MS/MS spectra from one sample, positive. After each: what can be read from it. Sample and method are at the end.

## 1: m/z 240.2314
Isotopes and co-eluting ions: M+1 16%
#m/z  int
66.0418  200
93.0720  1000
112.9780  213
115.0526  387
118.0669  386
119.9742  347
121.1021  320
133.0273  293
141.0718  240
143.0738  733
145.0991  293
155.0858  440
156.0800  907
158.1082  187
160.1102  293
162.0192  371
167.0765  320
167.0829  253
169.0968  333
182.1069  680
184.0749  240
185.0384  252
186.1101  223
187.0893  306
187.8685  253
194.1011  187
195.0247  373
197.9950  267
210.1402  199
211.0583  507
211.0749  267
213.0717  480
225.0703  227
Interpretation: Ion formula C15H30NO+; adduct and structure open. Possibly formed in the source. Much of the strong signal is not assigned to this ion. Eluted at 448 s. Collision energy 15.

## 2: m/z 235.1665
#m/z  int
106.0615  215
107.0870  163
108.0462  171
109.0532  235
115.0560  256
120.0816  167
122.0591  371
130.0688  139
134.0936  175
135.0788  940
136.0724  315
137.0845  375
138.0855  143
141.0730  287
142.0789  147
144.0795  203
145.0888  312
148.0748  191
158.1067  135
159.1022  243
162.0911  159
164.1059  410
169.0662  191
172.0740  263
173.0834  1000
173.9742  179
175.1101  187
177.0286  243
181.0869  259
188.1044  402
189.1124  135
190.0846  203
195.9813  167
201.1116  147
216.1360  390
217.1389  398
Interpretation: Formula: undetermined. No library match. The spectrum may be mixed. Eluted at 452 s. Collision energy 15.

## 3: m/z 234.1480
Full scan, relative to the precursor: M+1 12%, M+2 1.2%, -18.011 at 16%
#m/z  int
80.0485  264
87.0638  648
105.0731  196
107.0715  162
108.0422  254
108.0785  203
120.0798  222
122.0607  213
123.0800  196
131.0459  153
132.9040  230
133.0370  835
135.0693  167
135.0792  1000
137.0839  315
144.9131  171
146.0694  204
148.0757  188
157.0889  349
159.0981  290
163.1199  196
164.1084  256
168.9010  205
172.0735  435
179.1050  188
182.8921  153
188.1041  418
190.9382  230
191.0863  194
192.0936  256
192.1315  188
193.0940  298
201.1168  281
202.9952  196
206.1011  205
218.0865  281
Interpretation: Tentative composition C14H20NO2+. Much of the strong signal is not assigned to this ion. Eluted at 456 s. Collision energy 15.

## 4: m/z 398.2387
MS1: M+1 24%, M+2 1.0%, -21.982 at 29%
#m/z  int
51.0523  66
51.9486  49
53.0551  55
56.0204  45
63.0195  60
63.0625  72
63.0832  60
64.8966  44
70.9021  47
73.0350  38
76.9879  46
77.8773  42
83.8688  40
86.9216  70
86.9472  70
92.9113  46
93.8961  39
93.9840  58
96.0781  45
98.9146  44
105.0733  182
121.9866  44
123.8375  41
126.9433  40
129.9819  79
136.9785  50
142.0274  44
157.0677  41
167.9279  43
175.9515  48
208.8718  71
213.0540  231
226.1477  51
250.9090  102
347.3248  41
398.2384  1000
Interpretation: Ion formula C21H33N3NaO3+; adduct and structure open. This ion alone may not settle the call. Eluted at 463 s. Collision energy 15.

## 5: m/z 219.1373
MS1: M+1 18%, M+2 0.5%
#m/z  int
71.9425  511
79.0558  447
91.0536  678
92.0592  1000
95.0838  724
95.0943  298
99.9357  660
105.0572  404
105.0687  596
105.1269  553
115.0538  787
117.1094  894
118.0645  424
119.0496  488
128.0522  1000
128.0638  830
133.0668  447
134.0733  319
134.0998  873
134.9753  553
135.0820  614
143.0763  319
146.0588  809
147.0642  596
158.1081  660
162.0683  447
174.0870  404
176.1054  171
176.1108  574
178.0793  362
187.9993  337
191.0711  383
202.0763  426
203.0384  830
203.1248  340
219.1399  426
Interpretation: Tentative composition C14H19O2+. This scan alone may not settle the call. Much of the strong signal is not assigned to this ion. Eluted at 470 s. Collision energy 15.

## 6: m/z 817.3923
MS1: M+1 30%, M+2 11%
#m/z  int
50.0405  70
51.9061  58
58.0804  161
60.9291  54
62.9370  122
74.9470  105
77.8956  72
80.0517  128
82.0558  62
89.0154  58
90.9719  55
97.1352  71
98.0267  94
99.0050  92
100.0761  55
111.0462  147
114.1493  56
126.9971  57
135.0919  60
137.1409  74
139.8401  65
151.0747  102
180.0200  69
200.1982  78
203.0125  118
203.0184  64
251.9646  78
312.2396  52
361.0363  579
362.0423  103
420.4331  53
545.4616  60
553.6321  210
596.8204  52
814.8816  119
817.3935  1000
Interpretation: Ion C41H62NaO15+, likely [M+Na]+ of C41H62O15; structure open. Eluted at 471 s. Collision energy 15.

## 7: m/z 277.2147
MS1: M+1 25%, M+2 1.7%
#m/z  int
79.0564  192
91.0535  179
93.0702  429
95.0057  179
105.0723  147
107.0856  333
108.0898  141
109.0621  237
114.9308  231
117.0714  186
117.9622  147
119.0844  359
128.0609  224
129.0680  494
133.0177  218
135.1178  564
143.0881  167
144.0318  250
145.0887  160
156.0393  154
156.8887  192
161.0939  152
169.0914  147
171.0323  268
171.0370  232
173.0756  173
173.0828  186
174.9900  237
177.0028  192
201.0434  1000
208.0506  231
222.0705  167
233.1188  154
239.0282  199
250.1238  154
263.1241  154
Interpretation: Tentative composition C18H29O2+. Much of the strong signal is not assigned to this ion. Eluted at 492 s. Collision energy 15.

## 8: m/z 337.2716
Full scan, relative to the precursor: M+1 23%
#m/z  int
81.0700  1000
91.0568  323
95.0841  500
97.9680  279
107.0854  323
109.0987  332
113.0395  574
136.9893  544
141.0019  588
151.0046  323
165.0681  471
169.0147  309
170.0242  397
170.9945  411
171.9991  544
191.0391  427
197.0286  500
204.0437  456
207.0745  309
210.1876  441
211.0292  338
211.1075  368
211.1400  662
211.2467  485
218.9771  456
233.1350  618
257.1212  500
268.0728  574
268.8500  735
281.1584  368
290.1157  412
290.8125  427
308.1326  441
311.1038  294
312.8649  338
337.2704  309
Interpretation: Tentatively Pregnanetriol, CC(O)C1(O)CCC2C3CCC4CC(O)CCC4(C)C3CCC21C or a related isomer (C21H36O3, [M+H]+). Much of the strong signal is not assigned to this ion. Eluted at 501 s. Collision energy 15.

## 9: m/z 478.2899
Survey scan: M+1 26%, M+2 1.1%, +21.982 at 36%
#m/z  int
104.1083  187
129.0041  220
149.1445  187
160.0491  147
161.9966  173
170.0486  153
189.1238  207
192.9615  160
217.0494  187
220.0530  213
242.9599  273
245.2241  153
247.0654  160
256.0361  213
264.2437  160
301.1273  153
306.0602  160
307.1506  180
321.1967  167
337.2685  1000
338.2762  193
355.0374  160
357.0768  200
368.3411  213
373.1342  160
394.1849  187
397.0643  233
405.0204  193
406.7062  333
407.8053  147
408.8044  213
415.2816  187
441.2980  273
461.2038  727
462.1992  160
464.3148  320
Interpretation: Tentative composition C23H45NO7P+. Much of the strong signal is not assigned to this ion. Eluted at 502 s. Collision energy 15.

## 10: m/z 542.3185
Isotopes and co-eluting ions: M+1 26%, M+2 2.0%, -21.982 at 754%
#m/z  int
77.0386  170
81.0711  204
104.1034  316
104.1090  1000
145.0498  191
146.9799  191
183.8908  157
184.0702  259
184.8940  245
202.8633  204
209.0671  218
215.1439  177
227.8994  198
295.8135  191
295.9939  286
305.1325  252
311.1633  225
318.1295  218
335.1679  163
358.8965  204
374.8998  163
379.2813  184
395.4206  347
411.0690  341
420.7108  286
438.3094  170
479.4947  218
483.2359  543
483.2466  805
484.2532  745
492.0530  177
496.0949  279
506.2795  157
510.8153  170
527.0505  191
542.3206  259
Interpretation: Tentative composition C26H50NNaO7P+. This scan alone may not settle the call. Eluted at 509 s. Collision energy 15.

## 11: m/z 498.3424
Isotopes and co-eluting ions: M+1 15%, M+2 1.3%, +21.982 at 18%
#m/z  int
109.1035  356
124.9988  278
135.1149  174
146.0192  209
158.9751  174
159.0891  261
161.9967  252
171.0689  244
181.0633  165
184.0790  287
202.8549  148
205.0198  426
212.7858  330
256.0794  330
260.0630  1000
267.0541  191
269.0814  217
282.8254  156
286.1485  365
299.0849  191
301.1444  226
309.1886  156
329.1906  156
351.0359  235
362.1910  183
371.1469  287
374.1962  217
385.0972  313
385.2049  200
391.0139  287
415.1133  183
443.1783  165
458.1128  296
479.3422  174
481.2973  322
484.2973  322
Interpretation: Tentative composition C24H51NO7P+. What was isolated is the M+2 isotope of that ion. Eluted at 524 s. Collision energy 15.

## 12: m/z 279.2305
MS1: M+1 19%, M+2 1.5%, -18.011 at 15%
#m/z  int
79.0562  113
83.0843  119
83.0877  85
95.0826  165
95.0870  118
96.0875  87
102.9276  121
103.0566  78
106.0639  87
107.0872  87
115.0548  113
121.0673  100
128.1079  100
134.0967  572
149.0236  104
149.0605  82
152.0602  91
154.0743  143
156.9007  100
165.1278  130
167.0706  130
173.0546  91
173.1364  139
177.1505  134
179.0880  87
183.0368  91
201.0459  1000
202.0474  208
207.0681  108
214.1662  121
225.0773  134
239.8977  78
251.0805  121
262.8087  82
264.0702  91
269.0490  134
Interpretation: Tentative composition C18H31O2+. Much of the strong signal is not assigned to this ion. Eluted at 530 s. Collision energy 15.

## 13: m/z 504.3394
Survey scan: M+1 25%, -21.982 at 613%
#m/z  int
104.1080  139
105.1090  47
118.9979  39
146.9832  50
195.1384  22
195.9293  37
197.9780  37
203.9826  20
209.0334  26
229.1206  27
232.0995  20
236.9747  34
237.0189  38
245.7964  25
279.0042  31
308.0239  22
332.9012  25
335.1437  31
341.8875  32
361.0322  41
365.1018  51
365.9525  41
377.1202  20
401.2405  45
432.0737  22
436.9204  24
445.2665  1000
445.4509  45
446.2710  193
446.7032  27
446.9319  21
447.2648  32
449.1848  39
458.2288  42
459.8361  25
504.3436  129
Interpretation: Tentatively the lipid LPC O-16:0 (C24H52NO6P, [M+Na]+). Confidence 0.58. Eluted at 531 s. Collision energy 15.
Peak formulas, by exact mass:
- 104.1080 C5H14NO+
- 146.9832 C4H4O4P+
- 401.2405 C19H39NaO5P+
- 445.2665 C21H43NaO6P+ (C3H9N lost)
- 504.3436 C24H52NNaO6P+ (precursor)

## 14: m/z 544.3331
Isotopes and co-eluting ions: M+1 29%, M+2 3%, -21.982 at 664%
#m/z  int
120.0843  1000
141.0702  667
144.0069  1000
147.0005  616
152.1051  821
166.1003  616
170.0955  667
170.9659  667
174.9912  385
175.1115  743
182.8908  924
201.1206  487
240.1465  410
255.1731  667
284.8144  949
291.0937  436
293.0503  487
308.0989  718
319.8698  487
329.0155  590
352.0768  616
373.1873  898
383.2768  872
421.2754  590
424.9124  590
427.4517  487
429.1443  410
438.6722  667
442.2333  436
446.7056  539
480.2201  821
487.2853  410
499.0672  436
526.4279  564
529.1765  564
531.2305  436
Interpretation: Ion formula C26H52NNaO7P+; adduct and structure open. This scan alone may not settle the call. Eluted at 531 s. Collision energy 15.

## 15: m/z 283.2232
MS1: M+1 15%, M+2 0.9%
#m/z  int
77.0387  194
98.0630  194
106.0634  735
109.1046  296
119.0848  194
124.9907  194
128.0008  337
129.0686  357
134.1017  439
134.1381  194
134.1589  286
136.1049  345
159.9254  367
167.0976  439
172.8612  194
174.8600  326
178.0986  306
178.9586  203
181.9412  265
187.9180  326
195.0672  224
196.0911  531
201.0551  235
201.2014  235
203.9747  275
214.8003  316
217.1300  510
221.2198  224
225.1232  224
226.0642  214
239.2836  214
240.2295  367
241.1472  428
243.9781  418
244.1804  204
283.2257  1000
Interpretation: Small ions: 77.0387 C6H5+. Formula: undetermined. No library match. Eluted at 538 s. Collision energy 15.

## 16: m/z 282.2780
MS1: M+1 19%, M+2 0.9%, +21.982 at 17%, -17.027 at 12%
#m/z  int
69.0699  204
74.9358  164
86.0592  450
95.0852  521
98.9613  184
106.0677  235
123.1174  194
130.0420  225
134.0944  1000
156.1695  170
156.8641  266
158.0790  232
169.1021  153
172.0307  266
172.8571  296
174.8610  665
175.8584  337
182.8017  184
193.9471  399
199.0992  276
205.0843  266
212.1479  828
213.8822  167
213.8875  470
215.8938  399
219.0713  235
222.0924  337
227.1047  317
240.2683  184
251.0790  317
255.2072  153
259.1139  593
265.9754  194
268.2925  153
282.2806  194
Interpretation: Tentative composition C18H36NO+. Much of the strong signal is not assigned to this ion. Eluted at 544 s. Collision energy 15.

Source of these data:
MS platform: Waters SYNAPT G2-S
